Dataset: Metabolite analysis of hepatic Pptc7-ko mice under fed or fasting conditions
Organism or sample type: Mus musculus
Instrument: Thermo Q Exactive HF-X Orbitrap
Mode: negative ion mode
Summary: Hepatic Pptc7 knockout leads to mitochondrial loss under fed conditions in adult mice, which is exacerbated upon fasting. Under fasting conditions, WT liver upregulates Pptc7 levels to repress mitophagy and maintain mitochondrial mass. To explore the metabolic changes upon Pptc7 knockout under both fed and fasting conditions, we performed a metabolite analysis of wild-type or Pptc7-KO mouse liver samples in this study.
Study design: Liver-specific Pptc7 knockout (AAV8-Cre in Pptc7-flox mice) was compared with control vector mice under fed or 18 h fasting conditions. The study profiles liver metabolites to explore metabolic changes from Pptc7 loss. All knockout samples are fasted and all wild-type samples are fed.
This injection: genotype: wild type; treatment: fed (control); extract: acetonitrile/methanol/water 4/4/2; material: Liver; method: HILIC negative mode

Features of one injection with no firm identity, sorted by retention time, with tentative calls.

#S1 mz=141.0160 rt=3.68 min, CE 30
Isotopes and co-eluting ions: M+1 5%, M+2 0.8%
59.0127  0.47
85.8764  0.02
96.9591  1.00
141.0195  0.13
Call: Ion formula probably C4H6NaO4-. This ion alone may not settle the call.

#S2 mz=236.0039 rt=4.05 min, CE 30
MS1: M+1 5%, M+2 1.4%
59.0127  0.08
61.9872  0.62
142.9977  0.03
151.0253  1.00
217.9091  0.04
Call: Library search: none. Ranked ion formulas (unconfirmed): C7H10NO4S2- (85% of fragment height).

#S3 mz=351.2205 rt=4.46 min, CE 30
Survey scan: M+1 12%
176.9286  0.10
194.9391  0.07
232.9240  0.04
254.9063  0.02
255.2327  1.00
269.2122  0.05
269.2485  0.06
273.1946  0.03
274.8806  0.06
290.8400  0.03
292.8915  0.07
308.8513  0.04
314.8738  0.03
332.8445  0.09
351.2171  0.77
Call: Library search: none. Ranked ion formulas (unconfirmed): C17H35O5S- (39% of fragment height).

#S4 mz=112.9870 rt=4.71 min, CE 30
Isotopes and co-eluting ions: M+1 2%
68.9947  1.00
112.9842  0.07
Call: Ion formula probably C4HO4-.

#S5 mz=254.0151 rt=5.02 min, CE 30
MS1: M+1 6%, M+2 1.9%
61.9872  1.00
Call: Ion formula probably C6H8NO10-. (p = 0.51)

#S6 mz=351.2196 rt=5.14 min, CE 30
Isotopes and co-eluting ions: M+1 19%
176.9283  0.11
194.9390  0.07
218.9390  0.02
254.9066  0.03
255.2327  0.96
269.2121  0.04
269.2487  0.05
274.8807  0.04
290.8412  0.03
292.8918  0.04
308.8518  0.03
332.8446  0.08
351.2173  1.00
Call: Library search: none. Ranked ion formulas (unconfirmed): C20H31O5- (31% of fragment height); C17H35O5S- (41% of fragment height); C19H32N2O2P- (33% of fragment height).

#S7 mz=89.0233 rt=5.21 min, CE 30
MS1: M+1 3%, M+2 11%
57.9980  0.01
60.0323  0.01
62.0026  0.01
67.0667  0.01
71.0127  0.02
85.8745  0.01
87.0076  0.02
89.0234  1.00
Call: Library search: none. Formula: undetermined. Neutral losses: H2O to 71.0127.

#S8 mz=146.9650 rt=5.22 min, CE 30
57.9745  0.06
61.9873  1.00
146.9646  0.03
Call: Reads as inorganic or metal-containing ion. (p = 0.65)

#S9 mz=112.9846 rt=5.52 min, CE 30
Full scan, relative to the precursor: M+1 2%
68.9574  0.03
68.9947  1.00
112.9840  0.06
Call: [M-H]- of C2HF3O2, probably Trifluoroacetic acid, O=C(O)C(F)(F)F. Class: Carboxylic acids and derivatives. A better scan would help confirm this. (p = 0.77).
Fragment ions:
  112.9840 precursor
  68.9947 CF3-
Candidates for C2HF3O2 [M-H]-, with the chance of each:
  Trifluoroacetic acid, O=C(O)C(F)(F)F: 0.77
  not listed: 0.23

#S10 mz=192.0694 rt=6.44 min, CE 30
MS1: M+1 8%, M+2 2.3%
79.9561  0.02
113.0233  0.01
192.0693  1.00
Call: Ion formula probably C7H14NO3S-. A better scan would help confirm this. (p = 0.72).
Fragment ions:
  192.0693 precursor
  113.0233 C5H5O3-

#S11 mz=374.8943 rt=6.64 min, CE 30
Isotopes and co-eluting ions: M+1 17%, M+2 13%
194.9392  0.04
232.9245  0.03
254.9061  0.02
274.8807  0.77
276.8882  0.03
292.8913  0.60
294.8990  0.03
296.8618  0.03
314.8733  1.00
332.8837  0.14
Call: Reads as inorganic or metal-containing ion. (p = 0.80)

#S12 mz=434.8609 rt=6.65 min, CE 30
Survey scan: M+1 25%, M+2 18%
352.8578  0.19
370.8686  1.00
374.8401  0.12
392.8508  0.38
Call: Reads as inorganic or metal-containing ion. (p = 0.80)

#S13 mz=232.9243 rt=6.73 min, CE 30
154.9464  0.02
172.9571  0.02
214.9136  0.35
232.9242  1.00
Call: Reads as inorganic or metal-containing ion. (p = 0.80)

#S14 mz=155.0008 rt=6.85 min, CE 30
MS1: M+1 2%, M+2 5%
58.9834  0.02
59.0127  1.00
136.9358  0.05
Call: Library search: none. Ranked ion formulas (unconfirmed): C3H7O5S- (63% of fragment height). Top candidate: [M-H]- of C3H8O5S.

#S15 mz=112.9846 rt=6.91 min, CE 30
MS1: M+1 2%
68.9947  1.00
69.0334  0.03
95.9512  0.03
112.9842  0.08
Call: [M-H]- of C2HF3O2, probably Trifluoroacetic acid, O=C(O)C(F)(F)F. A better scan would help confirm this. (p = 0.77).
Fragment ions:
  112.9842 precursor
  68.9947 CF3-
Candidates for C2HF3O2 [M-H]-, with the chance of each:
  Trifluoroacetic acid, O=C(O)C(F)(F)F: 0.77
  not listed: 0.23

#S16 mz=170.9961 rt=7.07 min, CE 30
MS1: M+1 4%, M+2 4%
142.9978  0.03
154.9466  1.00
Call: Reads as inorganic or metal-containing ion. (p = 0.80)
